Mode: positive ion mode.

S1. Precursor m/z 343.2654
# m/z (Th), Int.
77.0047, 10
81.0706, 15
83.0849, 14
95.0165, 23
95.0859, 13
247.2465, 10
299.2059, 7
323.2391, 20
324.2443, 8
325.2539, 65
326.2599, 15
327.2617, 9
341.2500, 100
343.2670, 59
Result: Neutral losses: H2O to 325.2539. Candidate ion formulas, none certain: C23H35O2+ 0.86. If C23H35O2+: main product ions: 325.2539 C23H33O+, 95.0859 C7H11+, 83.0849 C6H11+, 81.0706 C6H9+. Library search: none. Retention 458 s.

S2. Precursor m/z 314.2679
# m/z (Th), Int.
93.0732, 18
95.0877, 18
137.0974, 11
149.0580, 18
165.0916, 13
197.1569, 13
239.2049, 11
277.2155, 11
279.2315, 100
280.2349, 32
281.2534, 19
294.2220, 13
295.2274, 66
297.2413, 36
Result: Tentative composition C18H36NO3+. Retention 464 s.

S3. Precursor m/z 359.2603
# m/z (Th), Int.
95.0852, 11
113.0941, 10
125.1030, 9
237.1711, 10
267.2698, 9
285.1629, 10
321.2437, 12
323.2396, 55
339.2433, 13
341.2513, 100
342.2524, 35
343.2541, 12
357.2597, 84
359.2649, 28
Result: Tentative composition C23H35O3+. Retention 469 s.

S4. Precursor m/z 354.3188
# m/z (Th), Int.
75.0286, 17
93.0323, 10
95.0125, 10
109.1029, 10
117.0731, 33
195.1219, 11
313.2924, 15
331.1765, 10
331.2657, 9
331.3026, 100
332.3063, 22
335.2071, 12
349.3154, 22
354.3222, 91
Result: By mass alone: 95.0125 C5H3O2+. Formula: undetermined. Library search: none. Retention 472 s.

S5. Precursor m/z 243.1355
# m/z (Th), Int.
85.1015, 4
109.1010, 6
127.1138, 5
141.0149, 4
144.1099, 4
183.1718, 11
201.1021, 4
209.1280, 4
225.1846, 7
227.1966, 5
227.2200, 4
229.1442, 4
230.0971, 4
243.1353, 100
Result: By mass alone: 109.1010 C8H13+, 85.1015 C6H13+. Formula: undetermined. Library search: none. Retention 472 s.

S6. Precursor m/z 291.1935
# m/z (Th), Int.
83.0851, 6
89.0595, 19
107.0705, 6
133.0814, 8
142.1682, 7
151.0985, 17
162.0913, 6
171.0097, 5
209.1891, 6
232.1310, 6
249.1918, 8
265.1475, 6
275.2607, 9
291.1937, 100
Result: By mass alone: 107.0705 C4H11O3+, 89.0595 C4H9O2+, 83.0851 C6H11+. Formula: undetermined. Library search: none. Retention 473 s.

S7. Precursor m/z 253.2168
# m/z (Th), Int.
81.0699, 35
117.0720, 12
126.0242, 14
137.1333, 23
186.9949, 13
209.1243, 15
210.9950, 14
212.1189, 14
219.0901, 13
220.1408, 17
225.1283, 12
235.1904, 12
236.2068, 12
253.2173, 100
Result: Tentative composition C16H29O2+. Some main peaks are unassigned, so the spectrum may be mixed. Retention 476 s.

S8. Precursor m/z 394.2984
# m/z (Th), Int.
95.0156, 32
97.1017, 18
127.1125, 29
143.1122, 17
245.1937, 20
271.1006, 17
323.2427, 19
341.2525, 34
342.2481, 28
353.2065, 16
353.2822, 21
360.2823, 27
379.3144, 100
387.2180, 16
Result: By mass alone: 127.1125 C8H15O+, 97.1017 C7H13+. Formula: undetermined. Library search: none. Retention 478 s.

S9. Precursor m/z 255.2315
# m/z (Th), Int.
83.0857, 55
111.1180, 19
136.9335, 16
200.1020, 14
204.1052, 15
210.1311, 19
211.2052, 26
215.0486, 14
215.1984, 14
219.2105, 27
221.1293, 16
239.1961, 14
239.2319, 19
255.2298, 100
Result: Neutral losses: 2 H2O to 219.2105. By mass alone: 111.1180 C8H15+, 83.0857 C6H11+. Candidate ion formulas, none certain: C16H31O2+ 0.12. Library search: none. Retention 480 s.

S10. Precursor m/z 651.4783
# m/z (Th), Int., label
125.0218, 5, C4H6NaO3+
165.0874, 6, 
249.1823, 8, C14H26NaO2+
319.2182, 15, 
320.2288, 7, 
321.2427, 15, 
335.2238, 19, C20H31O4+
337.2355, 100, 
338.2363, 21, 
339.2491, 10, C18H36NaO4+
351.2112, 19, 
352.2181, 7, 
355.2404, 9, 
367.2616, 6, 
Result: Tentative composition C36H68NaO8+. Confidence 0.55. Retention 483 s.

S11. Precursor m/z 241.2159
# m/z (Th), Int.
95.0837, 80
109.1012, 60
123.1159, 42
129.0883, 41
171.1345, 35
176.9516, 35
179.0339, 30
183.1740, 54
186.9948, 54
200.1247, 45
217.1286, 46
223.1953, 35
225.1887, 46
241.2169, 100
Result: Tentative composition C15H29O2+. Some main peaks are unassigned, so the spectrum may be mixed. Retention 485 s.

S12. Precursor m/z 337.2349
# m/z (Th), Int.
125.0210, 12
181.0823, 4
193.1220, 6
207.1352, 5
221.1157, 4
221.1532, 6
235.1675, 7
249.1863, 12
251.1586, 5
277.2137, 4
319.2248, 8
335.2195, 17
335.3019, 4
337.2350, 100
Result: Neutral losses: H2O to 319.2248, C2H4O2 to 277.2137. Candidate ion formulas, none certain: C18H34NaO4+ 0.17. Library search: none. Retention 485 s.

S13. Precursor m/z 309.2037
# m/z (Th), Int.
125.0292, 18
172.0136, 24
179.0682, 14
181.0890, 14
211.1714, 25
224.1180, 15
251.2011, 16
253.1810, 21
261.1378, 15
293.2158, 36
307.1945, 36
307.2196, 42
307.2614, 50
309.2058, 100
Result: Tentative composition C16H30NaO4+. Another ion of the same compound would help confirm this. Some main peaks are unassigned, so the spectrum may be mixed. Retention 486 s.

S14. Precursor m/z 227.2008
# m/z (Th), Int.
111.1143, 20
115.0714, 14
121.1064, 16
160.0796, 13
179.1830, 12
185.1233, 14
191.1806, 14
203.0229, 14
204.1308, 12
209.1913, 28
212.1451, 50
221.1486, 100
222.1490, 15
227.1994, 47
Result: Tentative composition C14H27O2+. Some main peaks are unassigned, so the spectrum may be mixed. Retention 486 s.

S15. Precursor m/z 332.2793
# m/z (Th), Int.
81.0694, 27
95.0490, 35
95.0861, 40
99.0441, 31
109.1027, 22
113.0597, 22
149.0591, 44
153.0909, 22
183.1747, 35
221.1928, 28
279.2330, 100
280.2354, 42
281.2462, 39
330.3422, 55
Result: Tentative composition C18H38NO4+. This scan alone may not settle the call. Retention 490 s.

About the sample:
MS platform: maXis
Run type: blank
Data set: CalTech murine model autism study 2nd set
